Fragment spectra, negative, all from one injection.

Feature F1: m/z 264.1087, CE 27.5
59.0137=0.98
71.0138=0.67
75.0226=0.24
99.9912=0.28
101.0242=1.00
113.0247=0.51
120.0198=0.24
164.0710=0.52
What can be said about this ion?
Ion formula probably C10H18NO7-. Estimated probability 0.69.
Assigned peaks: 59.0137 = C2H3O2-; 71.0138 = C3H3O2-; 101.0242 = C4H5O3-; 113.0247 = C5H5O3-; 164.0710 = C9H10NO2-

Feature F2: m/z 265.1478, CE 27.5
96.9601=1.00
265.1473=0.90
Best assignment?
C12H25O4S-; most likely C12H26O4S as [M-H]-. No structure assigned. Estimated probability 0.88.
Chance of each structure for C12H26O4S [M-H]-: 30% Dodecyl sulfate, CCCCCCCCCCCCOS(=O)(=O)O; 5% dodecan-6-yl hydrogen sulfate, CCCCCCC(CCCCC)OS(=O)(=O)O; 4% dodecan-5-yl hydrogen sulfate, CCCCCCCC(CCCC)OS(=O)(=O)O; 4% 5-methylundecyl hydrogen sulfate, CCCCCCC(C)CCCCOS(=O)(=O)O; 4% 4-methylundecyl hydrogen sulfate, CCCCCCCC(C)CCCOS(=O)(=O)O; 53% something else
Assigned peaks: 96.9601 = HO4S-; 265.1473 = C12H25O4S- precursor

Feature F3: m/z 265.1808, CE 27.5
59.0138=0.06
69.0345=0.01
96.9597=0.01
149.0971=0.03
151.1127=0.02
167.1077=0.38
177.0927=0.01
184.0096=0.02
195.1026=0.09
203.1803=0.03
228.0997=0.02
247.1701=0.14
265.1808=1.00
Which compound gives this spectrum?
Likely the lipid FA 16:3;O (C16H26O3, [M-H]-). Estimated probability 0.71.
Assigned peaks: 59.0138 = C2H3O2-; 149.0971 = C10H13O-; 151.1127 = C10H15O-; 167.1077 = C10H15O2- (loss of C6H10O); 195.1026 = C11H15O3- (loss of C5H10); 203.1803 = C15H23- (loss of CH2O3); 247.1701 = C16H23O2- (loss of H2O); 265.1808 = C16H25O3- precursor

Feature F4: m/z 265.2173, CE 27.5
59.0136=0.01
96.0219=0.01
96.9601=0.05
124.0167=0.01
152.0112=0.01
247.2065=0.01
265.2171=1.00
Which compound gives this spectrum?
Composition C17H29O2-; not identified further.

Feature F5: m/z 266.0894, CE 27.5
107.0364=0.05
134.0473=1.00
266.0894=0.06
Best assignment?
[M-H]- of C10H13N5O4, probably Adenosine, Nc1ncnc2c1ncn2C1OC(CO)C(O)C1O. Estimated probability 0.78.
Chance of each structure for C10H13N5O4 [M-H]-: 78% Adenosine, Nc1ncnc2c1ncn2C1OC(CO)C(O)C1O; 22% something else
Assigned peaks: 107.0364 = C4H3N4-; 134.0473 = C5H4N5- deprotonated adenine; 266.0894 = C10H12N5O4- precursor

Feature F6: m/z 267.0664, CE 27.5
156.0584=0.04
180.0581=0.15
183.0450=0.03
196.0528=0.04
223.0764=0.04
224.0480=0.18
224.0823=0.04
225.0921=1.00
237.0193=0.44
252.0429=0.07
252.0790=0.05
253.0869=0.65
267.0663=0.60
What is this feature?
C16H11O4-; most likely C16H12O4 as [M-H]-. No structure assigned. Some main peaks are unassigned, so the spectrum may be mixed.

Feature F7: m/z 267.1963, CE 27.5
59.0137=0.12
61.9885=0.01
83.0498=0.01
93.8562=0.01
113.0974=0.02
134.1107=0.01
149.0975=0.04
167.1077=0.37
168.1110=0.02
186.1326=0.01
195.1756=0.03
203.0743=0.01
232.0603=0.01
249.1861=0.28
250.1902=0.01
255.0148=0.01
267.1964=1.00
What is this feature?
Tentatively the lipid FA 16:2;O (C16H28O3, [M-H]-). Estimated probability 0.69.
Assigned peaks: 59.0137 = C2H3O2-; 113.0974 = C7H13O-; 149.0975 = C10H13O-; 167.1077 = C10H15O2-; 195.1756 = C13H23O- (loss of C3H4O2); 249.1861 = C16H25O2- (loss of H2O); 267.1964 = C16H27O3- precursor

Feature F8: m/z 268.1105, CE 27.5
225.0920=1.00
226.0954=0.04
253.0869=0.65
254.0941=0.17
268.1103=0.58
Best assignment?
Ion formula probably C14H19ClNO2-. Estimated probability 0.66.
Assigned peaks: 225.0920 = C12H16ClNO-•; 253.0869 = C13H16ClNO2-•; 268.1103 = C14H19ClNO2- precursor

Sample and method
Organism listed for the study: Stemona japonica
Instrument: Q Exactive
Title: Reference metabolome of Stemona japonica, several tissues, redundant spectra removed
